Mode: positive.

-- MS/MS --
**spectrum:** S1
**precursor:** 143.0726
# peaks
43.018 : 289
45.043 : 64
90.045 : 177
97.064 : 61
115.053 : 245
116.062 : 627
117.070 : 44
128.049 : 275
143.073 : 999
Neutral losses: HCN to 116.062. No formula scored well. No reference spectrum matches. It comes off at 21.9 min.

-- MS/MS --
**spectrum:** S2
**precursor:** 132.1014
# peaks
41.039 : 325 <C3H5+ (C3H9NO2 lost)>
43.054 : 61 <C3H7+ (C3H7NO2 lost)>
44.050 : 605 <C2H6N+ (C4H8O2 lost)>
54.035 : 204 <C3H4N+ (C3H10O2 lost)>
56.049 : 127 <C3H6N+ (C3H8O2 lost)>
62.928 : 207
69.071 : 616 <C5H9+ (CH5NO2 lost)>
77.038 : 116
86.096 : 548 <C5H12N+ (CH2O2 lost)>
93.057 : 90
105.070 : 480
115.054 : 400
117.057 : 999
The ion is C6H14NO2+. Class: Carboxylic acids and derivatives. Confidence 1.00. It comes off at 21.9 min.

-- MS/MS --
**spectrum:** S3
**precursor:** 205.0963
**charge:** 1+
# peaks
42.033 : 32
60.082 : 62
74.022 : 31
113.118 : 52
115.055 : 42 <C9H7+ (C2H6N2O2 lost)>
117.055 : 60
117.068 : 104
118.065 : 467 <C8H8N+ (C3H5NO2 lost)>
121.099 : 33
130.064 : 37
132.081 : 140 <C9H10N+ (C2H3NO2 lost)>
143.071 : 55
144.082 : 339 <C10H10N+ (CH3NO2 lost)>
146.060 : 999 <C9H8NO+ (C2H5NO lost)>
149.022 : 47
159.091 : 57 <C10H11N2+ (CH2O2 lost)>
161.079 : 32
188.071 : 328 <C11H10NO2+ (NH3 lost)>
Ion C11H13N2O2+, likely [M+H]+ of C11H12N2O2; structure open. Confidence 0.97. It comes off at 22.0 min.
Chance of each structure for C11H12N2O2 [M+H]+: Tryptophan, NC(Cc1c[nH]c2ccccc12)C(=O)O, p=0.30; none of these, p=0.70

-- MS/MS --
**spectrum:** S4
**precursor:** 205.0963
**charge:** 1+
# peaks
74.023 : 53 <C2H4NO2+ (C9H9N lost)>
86.029 : 52
117.069 : 42 <C9H9+ (C2H4N2O2 lost)>
118.066 : 535 <C8H8N+ (C3H5NO2 lost)>
121.026 : 35
130.069 : 44
132.080 : 270 <C9H10N+ (C2H3NO2 lost)>
142.066 : 75 <C10H8N+ (CH5NO2 lost)>
144.080 : 175 <C10H10N+ (CH3NO2 lost)>
146.060 : 999 <C9H8NO+ (C2H5NO lost)>
159.093 : 121
170.058 : 59
188.070 : 201 <C11H10NO2+ (NH3 lost)>
Ion C11H13N2O2+, likely [M+H]+ of C11H12N2O2; structure open. Confidence 0.96. It comes off at 22.5 min.
Chance of each structure for C11H12N2O2 [M+H]+: Tryptophan, NC(Cc1c[nH]c2ccccc12)C(=O)O, p=0.30; none of these, p=0.70

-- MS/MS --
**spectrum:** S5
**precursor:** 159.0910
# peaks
43.017 : 56
58.066 : 78
78.983 : 36
82.065 : 76 <C5H8N+ (C5H3N lost)>
92.050 : 62 <C6H6N+ (C4H5N lost)>
106.063 : 81
115.054 : 160 <C9H7+ (CH4N2 lost)>
117.057 : 351 <C8H7N+•>
130.065 : 354 <C9H8N+ (CH3N lost)>
131.067 : 31
132.081 : 999 <C9H10N+ (HCN lost)>
132.123 : 32
142.066 : 609 <C10H8N+ (NH3 lost)>
143.072 : 53
159.090 : 275 <C10H11N2+ (precursor)>
Ion C10H11N2+, likely [M+H]+ of C10H10N2; structure open. Confidence 0.78. It comes off at 22.6 min.

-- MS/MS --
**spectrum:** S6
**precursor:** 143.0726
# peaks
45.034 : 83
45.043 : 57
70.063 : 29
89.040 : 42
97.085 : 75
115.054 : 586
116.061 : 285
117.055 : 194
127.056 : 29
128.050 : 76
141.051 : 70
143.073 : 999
Neutral losses: HCN to 116.061. By mass alone: 128.050 C9H6N+, 115.054 C9H7+, 45.034 C2H5O+. No formula scored well. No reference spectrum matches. It comes off at 23.0 min.

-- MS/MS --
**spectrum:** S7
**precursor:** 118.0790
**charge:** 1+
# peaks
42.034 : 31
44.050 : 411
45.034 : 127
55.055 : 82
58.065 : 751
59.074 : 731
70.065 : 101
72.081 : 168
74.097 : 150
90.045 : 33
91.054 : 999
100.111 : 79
By mass alone: 91.054 C7H7+. Often a marker: 91.054 (benzyl or tropylium); isomers are possible. No formula scored well. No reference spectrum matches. It comes off at 23.0 min.

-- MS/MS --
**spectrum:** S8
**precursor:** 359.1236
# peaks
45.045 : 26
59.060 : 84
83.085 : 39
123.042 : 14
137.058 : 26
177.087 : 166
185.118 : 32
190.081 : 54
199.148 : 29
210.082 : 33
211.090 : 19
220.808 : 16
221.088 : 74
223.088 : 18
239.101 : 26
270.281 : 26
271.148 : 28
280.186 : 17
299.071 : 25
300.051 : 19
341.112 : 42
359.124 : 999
Neutral losses: H2O to 341.112, C3H9N to 300.051. By mass alone: 83.085 C6H11+, 59.060 C2H7N2+. No formula scored well. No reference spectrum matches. It comes off at 23.6 min.

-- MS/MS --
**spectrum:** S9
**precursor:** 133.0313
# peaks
44.980 : 106 <CHS+ (C4H8O2 lost)>
45.034 : 644 <C2H5O+ (C3H4OS lost)>
46.994 : 47 <CH3S+ (C4H6O2 lost)>
49.011 : 205 <CH5S+ (C4H4O2 lost)>
58.995 : 241 <C2H3S+ (C3H6O2 lost)>
61.010 : 999 <C2H5S+ (C3H4O2 lost)>
70.995 : 138 <C3H3S+ (C2H6O2 lost)>
72.004 : 319
77.004 : 452
89.059 : 107 <C4H9O2+ (CS lost)>
Ion C5H9O2S+, likely [M+H]+ of C5H8O2S; structure open. Confidence 0.87. It comes off at 23.6 min.

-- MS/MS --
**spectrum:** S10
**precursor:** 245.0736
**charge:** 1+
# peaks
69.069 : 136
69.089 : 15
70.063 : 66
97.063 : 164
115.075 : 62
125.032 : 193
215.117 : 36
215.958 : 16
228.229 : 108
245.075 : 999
Ranked ion formulas (unconfirmed): C7H14N2NaO6+, score 0.12. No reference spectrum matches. It comes off at 23.8 min.

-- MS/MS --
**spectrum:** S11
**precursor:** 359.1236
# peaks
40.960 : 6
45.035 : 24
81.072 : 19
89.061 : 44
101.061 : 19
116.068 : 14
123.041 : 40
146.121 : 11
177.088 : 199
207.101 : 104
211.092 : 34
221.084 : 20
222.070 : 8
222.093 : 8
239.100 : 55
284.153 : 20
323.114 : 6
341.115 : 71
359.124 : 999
By mass alone: 89.061 C4H9O2+, 45.035 C2H5O+. Often a marker: 89.061 (polyethylene glycol unit); isomers are possible. No formula scored well. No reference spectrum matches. It comes off at 24.1 min.

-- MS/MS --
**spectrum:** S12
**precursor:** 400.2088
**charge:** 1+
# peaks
60.081 : 109 <C3H10N+>
104.107 : 897 <C5H14NO+>
105.111 : 111
181.078 : 37
184.072 : 999 <C5H15NO4P+>
185.078 : 77
251.121 : 34
253.129 : 80
382.197 : 133 <C16H33NO7P+ (H2O lost)>
400.210 : 382 <C16H35NO8P+ (precursor)>
A weak lead: LPC 8:0;O, C16H34NO8P, [M+H]+. Confidence 0.95. It comes off at 24.1 min.

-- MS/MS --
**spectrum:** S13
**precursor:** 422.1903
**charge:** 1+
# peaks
43.018 : 57 <C2H3O+>
55.054 : 39
59.059 : 43
60.080 : 50 <C3H10N+>
70.066 : 43 <C4H8N+>
86.096 : 79 <C5H12N+>
104.107 : 915 <C5H14NO+>
107.069 : 36
146.981 : 89 <C2H5NaO4P+>
181.083 : 34
217.141 : 36
239.127 : 124
322.198 : 32
363.013 : 32
363.116 : 999 <C13H25NaO8P+ (C3H9N lost)>
364.117 : 76
404.278 : 30
422.189 : 154 <C16H34NNaO8P+ (precursor)>
A weak lead: LPC 8:0;O, C16H34NO8P, [M+Na]+. Confidence 0.80. It comes off at 24.6 min.

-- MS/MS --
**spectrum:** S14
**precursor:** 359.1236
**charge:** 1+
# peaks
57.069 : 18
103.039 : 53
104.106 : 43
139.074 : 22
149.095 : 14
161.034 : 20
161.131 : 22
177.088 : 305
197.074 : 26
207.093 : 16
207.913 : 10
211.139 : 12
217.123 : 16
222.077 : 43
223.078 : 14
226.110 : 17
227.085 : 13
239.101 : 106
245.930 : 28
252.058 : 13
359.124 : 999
By mass alone: 104.106 C5H14NO+, 103.039 C4H7O3+, 57.069 C4H9+. No formula scored well. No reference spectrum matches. It comes off at 24.8 min.

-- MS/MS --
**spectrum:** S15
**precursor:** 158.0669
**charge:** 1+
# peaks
58.064 : 271
61.011 : 363
61.039 : 561
67.055 : 131
72.054 : 280
98.036 : 999 <C3H4N3O+ (CH4N2O lost)>
Tentative composition C4H8N5O2+. The call may need more than this one scan. Confidence 0.84. It comes off at 24.9 min.
Chance of each structure for C4H7N5O2 [M+H]+: NC(=O)NC1N=CNC(=O)N1 (in silico), p=0.07; NC(=O)NC1NC(=O)N=C1N (in silico), p=0.03; none of these, p=0.90

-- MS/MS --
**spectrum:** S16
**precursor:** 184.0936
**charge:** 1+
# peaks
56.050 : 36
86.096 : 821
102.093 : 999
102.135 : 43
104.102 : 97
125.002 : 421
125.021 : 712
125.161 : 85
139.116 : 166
Tentative composition C7H15NNaO3+. The call may need more than this one scan. It comes off at 25.0 min.

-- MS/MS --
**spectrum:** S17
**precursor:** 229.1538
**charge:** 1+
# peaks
58.065 : 75 <C3H8N+ (C8H13NO3 lost)>
60.082 : 171 <C3H10N+ (C8H11NO3 lost)>
68.050 : 26 <C4H6N+ (C7H15NO3 lost)>
70.065 : 406 <C4H8N+ (C7H13NO3 lost)>
73.086 : 24
96.081 : 15
114.053 : 41
114.093 : 20
116.070 : 18
124.076 : 81 <C7H10NO+ (C4H11NO2 lost)>
142.086 : 462 <C7H12NO2+ (C4H9NO lost)>
229.153 : 999 <C11H21N2O3+ (precursor)>
Tentatively Tmap, CC(C(=O)N1CCCC1C(=O)[O-])[N+](C)(C)C or a related isomer (C11H21N2O3, [M]+). Confidence 0.51. It comes off at 25.1 min.
Chance of each structure for C11H20N2O3 [M]+: Tmap, CC(C(=O)N1CCCC1C(=O)[O-])[N+](C)(C)C, p=0.41; none of these, p=0.59

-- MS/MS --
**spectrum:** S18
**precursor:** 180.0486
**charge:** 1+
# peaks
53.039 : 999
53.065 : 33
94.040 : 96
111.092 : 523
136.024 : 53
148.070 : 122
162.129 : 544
By mass alone: 53.039 C4H5+. No formula scored well. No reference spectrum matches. It comes off at 25.2 min.

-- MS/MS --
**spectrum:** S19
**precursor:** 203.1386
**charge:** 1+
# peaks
58.065 : 167 <C3H8N+ (C6H11NO3 lost)>
72.046 : 196 <C3H6NO+ (C6H13NO2 lost)>
87.043 : 46 <C4H7O2+ (C5H12N2O lost)>
100.076 : 999 <C5H10NO+ (C4H9NO2 lost)>
126.096 : 44
[M+H]+ of C9H18N2O3; best candidate, uncertain: N-Acetylisoputreanine, CC(=O)NCCCNCCCC(=O)O. Class: Carboxylic acids and derivatives. Confidence 0.67. It comes off at 25.2 min.
Chance of each structure for C9H18N2O3 [M+H]+: N-Acetylisoputreanine, CC(=O)NCCCNCCCC(=O)O, p=0.67; none of these, p=0.33

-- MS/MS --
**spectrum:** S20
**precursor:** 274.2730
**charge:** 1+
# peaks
42.034 : 21 <C2H4N+>
43.054 : 43 <C3H7+>
57.069 : 12 <C4H9+>
62.060 : 44 <C2H8NO+>
68.049 : 36 <C4H6N+>
69.043 : 9
70.065 : 40 <C4H8N+>
88.075 : 45 <C4H10NO+ (C12H26O lost)>
106.087 : 118 <C4H12NO2+ (C12H24 lost)>
106.126 : 6
118.072 : 15
147.040 : 15
217.239 : 5
256.264 : 106 <C16H34NO+ (H2O lost)>
274.274 : 999 <C16H36NO2+ (precursor)>
[M+H]+ of C16H35NO2; probably Lauryldiethanolamine, CCCCCCCCCCCCN(CCO)CCO or a near isomer. Class: Organonitrogen compounds. Confidence 0.87. It comes off at 25.3 min.
Chance of each structure: Lauryldiethanolamine, CCCCCCCCCCCCN(CCO)CCO as [M+H]+, p=0.87; Palmitic acid, CCCCCCCCCCCCCCCC(=O)O as [M+NH4]+, p=0.07; none of these, p=0.06

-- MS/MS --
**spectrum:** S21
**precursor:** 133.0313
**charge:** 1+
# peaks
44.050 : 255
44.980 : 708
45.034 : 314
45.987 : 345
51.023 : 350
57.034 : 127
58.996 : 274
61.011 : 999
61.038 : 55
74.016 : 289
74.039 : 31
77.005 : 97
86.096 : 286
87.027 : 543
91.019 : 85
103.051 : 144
Neutral losses: CH2O2 to 87.027. By mass alone: 57.034 C3H5O+, 45.034 C2H5O+. No formula scored well. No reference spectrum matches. It comes off at 25.4 min.

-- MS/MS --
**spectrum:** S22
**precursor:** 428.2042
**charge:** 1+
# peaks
45.045 : 66
59.061 : 43
70.067 : 30
98.983 : 31
103.073 : 39
104.107 : 469 <C5H14NO+>
116.072 : 37
125.002 : 39
126.101 : 33
127.112 : 45 <C8H15O+>
184.073 : 999 <C5H15NO4P+>
258.107 : 34
428.204 : 349 <C17H35NO9P+ (precursor)>
Likely the lipid LPC 9:1;O2 (C17H34NO9P, [M+H]+). A better scan would help confirm this. Confidence 0.72. It comes off at 25.5 min.

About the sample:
Species: Homo sapiens
MS platform: 6545 Q-TOF LC/MS
Dataset: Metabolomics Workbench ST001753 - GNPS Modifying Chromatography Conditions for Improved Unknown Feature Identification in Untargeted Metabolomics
